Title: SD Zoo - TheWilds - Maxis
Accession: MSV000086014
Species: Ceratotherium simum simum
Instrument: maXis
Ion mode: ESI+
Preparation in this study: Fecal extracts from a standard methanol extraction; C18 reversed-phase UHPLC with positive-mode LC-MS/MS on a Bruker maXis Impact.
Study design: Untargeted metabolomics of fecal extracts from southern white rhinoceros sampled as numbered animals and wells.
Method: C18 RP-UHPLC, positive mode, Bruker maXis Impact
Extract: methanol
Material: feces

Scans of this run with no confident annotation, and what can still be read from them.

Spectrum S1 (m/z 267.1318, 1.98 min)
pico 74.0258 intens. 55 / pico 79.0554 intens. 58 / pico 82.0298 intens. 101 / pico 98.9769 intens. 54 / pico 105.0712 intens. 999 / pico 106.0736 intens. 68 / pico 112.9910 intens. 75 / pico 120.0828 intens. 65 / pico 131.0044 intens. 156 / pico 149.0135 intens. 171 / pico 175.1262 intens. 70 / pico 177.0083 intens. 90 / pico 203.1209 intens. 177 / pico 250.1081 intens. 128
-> Fragments with one fitting formula: 82.0298 C4H4NO+, 79.0554 C6H7+.

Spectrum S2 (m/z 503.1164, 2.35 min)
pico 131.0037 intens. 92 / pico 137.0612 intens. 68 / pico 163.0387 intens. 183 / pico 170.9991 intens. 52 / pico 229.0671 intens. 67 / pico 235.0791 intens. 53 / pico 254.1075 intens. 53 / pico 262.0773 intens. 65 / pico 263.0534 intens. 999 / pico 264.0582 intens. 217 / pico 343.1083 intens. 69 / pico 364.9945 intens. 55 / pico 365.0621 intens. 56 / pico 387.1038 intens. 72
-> [2M+Na]+ of C11H12O6; best candidate, uncertain: Eucomic acid, O=C(O)CC(O)(Cc1ccc(O)cc1)C(=O)O. Another ion of the same compound would help confirm this. Confidence 0.57.
Annotated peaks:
137.0612 = C8H9O2+
229.0671 = C17H9O+
235.0791 = C7H16NaO7+
263.0534 = C11H12NaO6+

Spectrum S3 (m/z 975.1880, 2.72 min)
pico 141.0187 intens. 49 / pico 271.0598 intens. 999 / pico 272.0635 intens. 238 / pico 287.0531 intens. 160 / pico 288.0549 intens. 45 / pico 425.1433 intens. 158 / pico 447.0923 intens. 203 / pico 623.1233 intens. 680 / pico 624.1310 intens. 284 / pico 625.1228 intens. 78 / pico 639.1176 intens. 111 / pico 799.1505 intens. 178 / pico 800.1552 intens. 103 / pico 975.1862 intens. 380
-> Ion C39H43O29+, likely [M+H]+ of C39H42O29; structure open.

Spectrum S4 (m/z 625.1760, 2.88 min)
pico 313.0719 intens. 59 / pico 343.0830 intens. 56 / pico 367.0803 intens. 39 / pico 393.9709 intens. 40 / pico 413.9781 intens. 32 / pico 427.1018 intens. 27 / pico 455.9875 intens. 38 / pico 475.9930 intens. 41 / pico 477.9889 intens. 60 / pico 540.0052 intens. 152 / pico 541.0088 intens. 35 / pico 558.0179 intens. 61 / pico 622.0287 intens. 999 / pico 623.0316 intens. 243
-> The ion is C28H33O16+. Much of the strong signal is not assigned to this ion.

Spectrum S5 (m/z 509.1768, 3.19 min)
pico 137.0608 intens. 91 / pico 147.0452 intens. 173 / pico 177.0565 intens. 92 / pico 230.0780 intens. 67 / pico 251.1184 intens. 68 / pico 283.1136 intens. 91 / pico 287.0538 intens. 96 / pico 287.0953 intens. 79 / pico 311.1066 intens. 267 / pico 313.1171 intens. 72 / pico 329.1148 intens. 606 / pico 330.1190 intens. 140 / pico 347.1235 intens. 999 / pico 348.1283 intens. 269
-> Losses from the precursor: C6H10O5 to 347.1235, C6H12O6 to 329.1148.

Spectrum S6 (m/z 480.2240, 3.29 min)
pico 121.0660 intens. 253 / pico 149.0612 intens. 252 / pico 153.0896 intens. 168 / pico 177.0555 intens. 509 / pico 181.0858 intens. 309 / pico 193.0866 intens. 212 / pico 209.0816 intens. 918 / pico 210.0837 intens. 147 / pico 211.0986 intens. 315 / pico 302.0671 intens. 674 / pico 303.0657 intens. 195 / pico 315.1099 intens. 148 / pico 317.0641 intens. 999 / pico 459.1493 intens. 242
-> Ion C24H34NO9+, likely [M+NH4]+ of C24H30O9; structure open.

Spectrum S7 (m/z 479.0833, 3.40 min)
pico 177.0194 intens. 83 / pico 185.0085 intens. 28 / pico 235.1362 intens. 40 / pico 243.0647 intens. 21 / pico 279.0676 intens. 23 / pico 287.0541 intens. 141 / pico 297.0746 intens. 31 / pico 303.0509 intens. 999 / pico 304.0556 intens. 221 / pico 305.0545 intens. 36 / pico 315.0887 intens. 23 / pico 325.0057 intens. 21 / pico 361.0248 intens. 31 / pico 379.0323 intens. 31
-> [M+H]+ of C21H18O13; a weak lead is Quercetin-3-O-glucuronide, O=C(O)C1OC(Oc2c(-c3ccc(O)c(O)c3)oc3cc(O)cc(O)c3c2=O)C(O)C(O)C1O or something close to it. Class: Flavonoids. Confidence 0.54.
Annotated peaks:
177.0194 = C9H5O4+
303.0509 = C15H11O7+
Structure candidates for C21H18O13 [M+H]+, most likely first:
Quercetin-3-O-glucuronide, O=C(O)C1OC(Oc2c(-c3ccc(O)c(O)c3)oc3cc(O)cc(O)c3c2=O)C(O)C(O)C1O: 0.10
Quercetin 7-glucuronide, O=C(O)C1OC(Oc2cc(O)c3c(=O)c(O)c(-c4ccc(O)c(O)c4)oc3c2)C(O)C(O)C1O: 0.04
not listed: 0.86

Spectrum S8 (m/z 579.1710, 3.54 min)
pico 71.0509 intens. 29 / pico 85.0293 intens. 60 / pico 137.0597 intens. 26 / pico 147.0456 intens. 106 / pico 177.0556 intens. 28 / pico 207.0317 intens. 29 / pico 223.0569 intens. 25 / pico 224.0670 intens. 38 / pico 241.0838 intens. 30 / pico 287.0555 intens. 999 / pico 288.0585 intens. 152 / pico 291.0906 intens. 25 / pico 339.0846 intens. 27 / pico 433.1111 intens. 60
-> Likely Kaempferitrin, CC1OC(Oc2cc(O)c3c(=O)c(OC4OC(C)C(O)C(O)C4O)c(-c4ccc(O)cc4)oc3c2)C(O)C(O)C1O or a close isomer (C27H30O14, [M+H]+). Class: Flavonoids. Confidence 0.83.
Annotated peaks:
85.0293 = C4H5O2+
147.0456 = C9H7O2+
287.0555 = C15H11O6+
Structure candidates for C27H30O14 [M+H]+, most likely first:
Kaempferitrin, CC1OC(Oc2cc(O)c3c(=O)c(OC4OC(C)C(O)C(O)C4O)c(-c4ccc(O)cc4)oc3c2)C(O)C(O)C1O: 0.18
not listed: 0.82

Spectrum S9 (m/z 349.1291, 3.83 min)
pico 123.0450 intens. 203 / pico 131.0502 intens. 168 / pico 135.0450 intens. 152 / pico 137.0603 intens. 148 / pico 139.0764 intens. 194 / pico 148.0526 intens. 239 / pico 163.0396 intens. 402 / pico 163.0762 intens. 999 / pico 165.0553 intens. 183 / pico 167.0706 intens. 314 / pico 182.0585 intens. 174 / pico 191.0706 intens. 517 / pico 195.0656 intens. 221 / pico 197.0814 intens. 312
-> Best ion formula, uncertain: C18H21O7+. Confidence 0.62.
Annotated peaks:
123.0450 = C7H7O2+
131.0502 = C9H7O+
135.0450 = C8H7O2+
137.0603 = C8H9O2+
139.0764 = C8H11O2+
148.0526 = C9H8O2+•
163.0396 = C9H7O3+
163.0762 = C10H11O2+
165.0553 = C9H9O3+
167.0706 = C9H11O3+
182.0585 = C9H10O4+•
191.0706 = C11H11O3+
195.0656 = C10H11O4+
197.0814 = C10H13O4+
Structure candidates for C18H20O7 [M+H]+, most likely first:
COc1ccc(C=CC(=O)C2C(O)CC3(O)CC2OC3=O)cc1OC: 0.16
COc1ccc(C=CC(=O)C2CC3(O)CC(OC3=O)C2O)cc1OC: 0.06
not listed: 0.78

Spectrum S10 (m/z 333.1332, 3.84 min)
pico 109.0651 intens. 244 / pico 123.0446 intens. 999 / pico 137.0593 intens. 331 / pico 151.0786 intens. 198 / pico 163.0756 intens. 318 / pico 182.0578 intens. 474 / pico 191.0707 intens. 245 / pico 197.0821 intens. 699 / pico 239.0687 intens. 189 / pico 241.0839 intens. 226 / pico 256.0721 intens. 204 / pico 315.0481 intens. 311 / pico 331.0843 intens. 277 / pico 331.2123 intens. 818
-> Ion C18H21O6+, likely [M+H]+ of C18H20O6; structure open.

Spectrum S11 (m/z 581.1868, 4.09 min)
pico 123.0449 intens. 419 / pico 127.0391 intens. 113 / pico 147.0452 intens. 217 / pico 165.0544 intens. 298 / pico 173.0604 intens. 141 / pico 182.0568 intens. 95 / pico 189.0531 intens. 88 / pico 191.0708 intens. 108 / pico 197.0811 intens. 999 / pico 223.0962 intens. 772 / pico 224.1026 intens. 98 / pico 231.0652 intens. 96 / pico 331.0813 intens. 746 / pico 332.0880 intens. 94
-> Best ion formula, uncertain: C27H33O14+. Confidence 0.56.
Annotated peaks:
123.0449 = C7H7O2+
127.0391 = C6H7O3+
147.0452 = C9H7O2+
173.0604 = C11H9O2+
191.0708 = C11H11O3+
197.0811 = C10H13O4+
231.0652 = C13H11O4+
331.0813 = C17H15O7+

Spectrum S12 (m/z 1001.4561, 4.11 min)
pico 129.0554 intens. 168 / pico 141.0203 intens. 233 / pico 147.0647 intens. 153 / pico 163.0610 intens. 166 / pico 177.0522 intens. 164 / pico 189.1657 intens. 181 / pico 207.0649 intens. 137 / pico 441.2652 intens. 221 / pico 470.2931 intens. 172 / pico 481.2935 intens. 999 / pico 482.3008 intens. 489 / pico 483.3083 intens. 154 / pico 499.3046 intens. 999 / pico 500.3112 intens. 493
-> Best ion formula, uncertain: C48H73O22+. Confidence 0.65.
Annotated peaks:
129.0554 = C6H9O3+
163.0610 = C6H11O5+
189.1657 = C14H21+
441.2652 = C27H37O5+
470.2931 = C25H42O8+•
481.2935 = C37H37+
482.3008 = C37H38+•
483.3083 = C37H39+
499.3046 = C37H39O+
500.3112 = C37H40O+•

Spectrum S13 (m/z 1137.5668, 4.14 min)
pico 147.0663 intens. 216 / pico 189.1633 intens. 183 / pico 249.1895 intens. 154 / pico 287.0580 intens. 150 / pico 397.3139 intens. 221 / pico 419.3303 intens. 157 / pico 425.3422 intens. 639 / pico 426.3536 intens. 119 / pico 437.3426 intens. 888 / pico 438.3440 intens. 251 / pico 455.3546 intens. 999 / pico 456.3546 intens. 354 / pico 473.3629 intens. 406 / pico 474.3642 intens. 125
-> Ion C54H89O25+, likely [M+H]+ of C54H88O25; structure open. Class: Prenol lipids. Confidence 0.76.
Annotated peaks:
147.0663 = C6H11O4+
287.0580 = C15H11O6+
397.3139 = C27H41O2+
425.3422 = C29H45O2+
426.3536 = C29H46O2+•
437.3426 = C30H45O2+
455.3546 = C30H47O3+
473.3629 = C30H49O4+

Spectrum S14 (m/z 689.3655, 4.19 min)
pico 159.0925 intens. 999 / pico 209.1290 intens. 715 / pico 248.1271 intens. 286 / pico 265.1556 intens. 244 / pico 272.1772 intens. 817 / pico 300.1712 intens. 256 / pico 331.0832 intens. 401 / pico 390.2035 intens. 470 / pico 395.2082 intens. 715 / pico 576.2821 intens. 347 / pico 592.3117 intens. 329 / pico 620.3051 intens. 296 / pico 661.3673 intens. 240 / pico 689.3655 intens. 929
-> Fragments with one fitting formula: 159.0925 C10H11N2+.

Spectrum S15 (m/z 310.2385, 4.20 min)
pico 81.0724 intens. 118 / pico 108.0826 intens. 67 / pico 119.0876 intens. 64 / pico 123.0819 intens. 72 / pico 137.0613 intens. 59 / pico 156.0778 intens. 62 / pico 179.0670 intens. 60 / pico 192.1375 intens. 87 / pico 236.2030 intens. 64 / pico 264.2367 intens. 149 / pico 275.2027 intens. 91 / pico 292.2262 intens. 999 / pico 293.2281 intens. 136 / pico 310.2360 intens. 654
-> Fragments with one fitting formula: 137.0613 C8H9O2+, 123.0819 C8H11O+.

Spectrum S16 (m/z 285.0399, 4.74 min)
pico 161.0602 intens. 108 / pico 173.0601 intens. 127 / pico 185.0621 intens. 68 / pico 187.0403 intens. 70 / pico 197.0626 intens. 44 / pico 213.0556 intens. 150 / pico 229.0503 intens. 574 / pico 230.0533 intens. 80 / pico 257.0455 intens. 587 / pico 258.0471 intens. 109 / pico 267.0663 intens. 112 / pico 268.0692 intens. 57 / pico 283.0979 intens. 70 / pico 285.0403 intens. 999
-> Losses from the precursor: CO to 257.0455. Candidate ion formulas, none certain: C15H9O6+ (59% of fragment height). If right, neutral C15H8O6, [M+H]+. Assuming C15H9O6+: peaks explained: 257.0455 C14H9O5+, 229.0503 C13H9O4+, 213.0556 C13H9O3+, 187.0403 C11H7O3+.

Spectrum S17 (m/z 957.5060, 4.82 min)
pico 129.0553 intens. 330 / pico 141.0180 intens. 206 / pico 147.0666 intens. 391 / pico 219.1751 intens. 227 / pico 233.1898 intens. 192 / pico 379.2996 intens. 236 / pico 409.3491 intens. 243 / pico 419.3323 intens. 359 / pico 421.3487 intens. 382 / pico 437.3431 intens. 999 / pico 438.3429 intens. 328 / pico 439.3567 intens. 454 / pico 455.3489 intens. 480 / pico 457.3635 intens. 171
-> Ion C48H77O19+, likely [M+H]+ of C48H76O19; structure open. This scan alone may not settle the call. Confidence 0.91.
Annotated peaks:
129.0553 = C6H9O3+
141.0180 = C6H5O4+
147.0666 = C6H11O4+
219.1751 = C15H23O+
379.2996 = C27H39O+
409.3491 = C29H45O+
419.3323 = C30H43O+
421.3487 = C30H45O+
437.3431 = C30H45O2+

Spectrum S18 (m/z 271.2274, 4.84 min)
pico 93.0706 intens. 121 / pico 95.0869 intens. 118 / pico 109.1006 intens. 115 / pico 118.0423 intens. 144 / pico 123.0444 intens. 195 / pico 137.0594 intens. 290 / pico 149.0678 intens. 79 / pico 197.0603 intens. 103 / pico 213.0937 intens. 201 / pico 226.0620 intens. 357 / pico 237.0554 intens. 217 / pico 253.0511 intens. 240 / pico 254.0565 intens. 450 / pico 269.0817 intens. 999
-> Best ion formula, uncertain: C16H31O3+. This spectrum alone may not be enough to confirm it. Much of the strong signal is not assigned to this ion.

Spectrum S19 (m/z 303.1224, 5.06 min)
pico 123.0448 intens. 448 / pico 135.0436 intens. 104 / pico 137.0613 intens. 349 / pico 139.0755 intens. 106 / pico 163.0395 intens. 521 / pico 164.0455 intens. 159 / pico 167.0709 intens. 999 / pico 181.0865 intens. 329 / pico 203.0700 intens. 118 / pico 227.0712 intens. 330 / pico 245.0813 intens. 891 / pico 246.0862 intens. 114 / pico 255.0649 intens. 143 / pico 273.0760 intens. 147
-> Best ion formula, uncertain: C17H19O5+. Confidence 0.79.
Annotated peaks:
123.0448 = C7H7O2+
137.0613 = C8H9O2+
139.0755 = C8H11O2+
163.0395 = C9H7O3+
167.0709 = C9H11O3+
181.0865 = C10H13O3+
227.0712 = C14H11O3+ loss of C3H8O2
245.0813 = C14H13O4+ loss of C3H6O
273.0760 = C15H13O5+ loss of C2H6
Structure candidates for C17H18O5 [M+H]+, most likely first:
3-(2-Hydroxy-3,4-dimethoxyphenyl)-7-chromanol, COc1ccc(C2COc3cc(O)ccc3C2)c(O)c1OC: 0.08
COc1ccc(C2COc3cc(O)ccc3C2)c(OC)c1O: 0.06
Sphaerosin, COc1c(O)ccc(C2COc3cc(O)ccc3C2)c1OC: 0.05
5'-Methoxyvestitol, COc1cc(O)c(C2COc3cc(O)ccc3C2)cc1OC: 0.04
COc1cc(C2COc3cc(O)ccc3C2)cc(O)c1OC: 0.03
not listed: 0.74

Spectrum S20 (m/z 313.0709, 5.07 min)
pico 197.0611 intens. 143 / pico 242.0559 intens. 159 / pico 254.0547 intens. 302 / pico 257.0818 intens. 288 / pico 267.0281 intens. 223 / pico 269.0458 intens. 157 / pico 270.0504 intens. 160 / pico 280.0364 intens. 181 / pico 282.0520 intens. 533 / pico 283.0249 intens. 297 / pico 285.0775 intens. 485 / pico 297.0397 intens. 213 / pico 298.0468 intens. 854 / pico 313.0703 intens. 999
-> Losses from the precursor: CO to 285.0775. Candidate ion formulas, none certain: C9H17N2O8S+ (73% of fragment height).

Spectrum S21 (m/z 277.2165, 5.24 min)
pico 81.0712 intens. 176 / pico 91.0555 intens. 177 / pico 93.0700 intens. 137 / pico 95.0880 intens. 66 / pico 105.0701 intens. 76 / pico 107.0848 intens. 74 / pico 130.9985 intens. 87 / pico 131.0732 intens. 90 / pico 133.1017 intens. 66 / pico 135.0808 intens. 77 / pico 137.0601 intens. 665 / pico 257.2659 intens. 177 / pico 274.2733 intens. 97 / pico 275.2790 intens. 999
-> Best ion formula, uncertain: C18H29O2+. This spectrum alone may not be enough to confirm it. Much of the strong signal is not assigned to this ion.

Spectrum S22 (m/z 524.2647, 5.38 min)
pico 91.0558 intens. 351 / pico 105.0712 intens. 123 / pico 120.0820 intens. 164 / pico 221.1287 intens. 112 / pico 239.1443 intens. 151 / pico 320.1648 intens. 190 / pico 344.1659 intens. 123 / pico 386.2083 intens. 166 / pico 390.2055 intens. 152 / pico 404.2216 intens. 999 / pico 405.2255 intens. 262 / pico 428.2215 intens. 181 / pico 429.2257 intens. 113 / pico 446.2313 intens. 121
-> Best ion formula, uncertain: C30H38NO7+. Confidence 0.54.
Annotated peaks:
91.0558 = C7H7+
105.0712 = C8H9+
120.0820 = C8H10N+
239.1443 = C17H19O+
320.1648 = C21H22NO2+
344.1659 = C23H22NO2+
390.2055 = C22H30O6+•
404.2216 = C23H32O6+•
428.2215 = C25H32O6+•
446.2313 = C25H34O7+•
Structure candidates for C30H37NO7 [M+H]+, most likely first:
19,20-Epoxycytochalasin D, C=C1C(C)C2C(Cc3ccccc3)NC(=O)C23C(C=CCC(C)C(=O)C(C)(O)C2OC2C3OC(C)=O)C1O: 0.15
HY-N8385, CC(=O)OC1C2OC2C(C)(O)C(=O)C(C)CC=CC2C(O)C(C)=C(C)C3C(Cc4ccccc4)NC(=O)C213: 0.07
not listed: 0.78

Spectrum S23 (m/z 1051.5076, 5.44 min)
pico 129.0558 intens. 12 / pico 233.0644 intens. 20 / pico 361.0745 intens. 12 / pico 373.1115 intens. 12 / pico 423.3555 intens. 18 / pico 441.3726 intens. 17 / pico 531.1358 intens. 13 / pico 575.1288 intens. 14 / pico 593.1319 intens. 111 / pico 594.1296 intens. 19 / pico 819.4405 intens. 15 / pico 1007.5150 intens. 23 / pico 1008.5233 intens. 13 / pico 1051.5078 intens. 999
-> The ion is C51H80NaO21+. Another ion of the same compound would help confirm this.

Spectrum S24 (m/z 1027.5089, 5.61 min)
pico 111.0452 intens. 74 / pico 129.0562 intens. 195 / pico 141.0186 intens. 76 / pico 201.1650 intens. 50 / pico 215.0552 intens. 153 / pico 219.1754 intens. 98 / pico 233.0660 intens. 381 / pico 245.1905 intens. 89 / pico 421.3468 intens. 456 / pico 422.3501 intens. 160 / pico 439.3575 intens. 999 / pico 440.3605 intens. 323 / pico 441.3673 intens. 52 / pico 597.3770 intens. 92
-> Fragments with one fitting formula: 129.0562 C6H9O3+, 111.0452 C6H7O2+.

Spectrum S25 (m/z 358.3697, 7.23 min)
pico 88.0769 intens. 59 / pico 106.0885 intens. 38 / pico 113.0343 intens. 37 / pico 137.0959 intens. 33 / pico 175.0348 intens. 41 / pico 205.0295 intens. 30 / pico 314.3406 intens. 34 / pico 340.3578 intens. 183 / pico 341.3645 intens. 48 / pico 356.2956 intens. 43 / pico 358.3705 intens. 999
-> Best ion formula, uncertain: C22H48NO2+. This scan alone may not settle the call.

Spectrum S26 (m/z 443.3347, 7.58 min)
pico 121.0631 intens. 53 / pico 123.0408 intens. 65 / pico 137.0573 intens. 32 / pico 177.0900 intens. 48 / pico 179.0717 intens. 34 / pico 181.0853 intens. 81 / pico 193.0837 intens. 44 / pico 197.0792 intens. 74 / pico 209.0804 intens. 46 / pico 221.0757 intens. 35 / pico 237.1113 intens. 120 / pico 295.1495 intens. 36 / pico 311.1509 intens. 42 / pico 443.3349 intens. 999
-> No annotation.
